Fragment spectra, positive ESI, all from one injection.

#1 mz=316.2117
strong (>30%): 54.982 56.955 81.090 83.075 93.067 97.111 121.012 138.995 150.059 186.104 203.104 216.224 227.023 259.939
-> Best ion formula, uncertain: C16H30NO5+. A better scan would help confirm this. Much of the strong signal is not assigned to this ion. Retention time: 0.4 min.

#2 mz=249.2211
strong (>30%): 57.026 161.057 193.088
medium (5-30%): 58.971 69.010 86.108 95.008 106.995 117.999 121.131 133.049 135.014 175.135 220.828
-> No confident formula. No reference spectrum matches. Retention time: 0.4 min.

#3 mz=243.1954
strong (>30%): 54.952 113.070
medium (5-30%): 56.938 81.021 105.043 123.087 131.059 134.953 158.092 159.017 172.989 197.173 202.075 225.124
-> Best ion formula, uncertain: C14H27O3+. Another ion of the same compound would help confirm this. Much of the strong signal is not assigned to this ion. Retention time: 0.4 min.

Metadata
Organism or sample type: Homo sapiens
Mass spectrometer: Orbitrap Eclipse
Preparation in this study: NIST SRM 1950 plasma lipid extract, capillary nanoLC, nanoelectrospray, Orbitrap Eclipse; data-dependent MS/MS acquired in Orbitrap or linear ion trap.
Method: MS/MS in quadrupole linear ion trap
Material: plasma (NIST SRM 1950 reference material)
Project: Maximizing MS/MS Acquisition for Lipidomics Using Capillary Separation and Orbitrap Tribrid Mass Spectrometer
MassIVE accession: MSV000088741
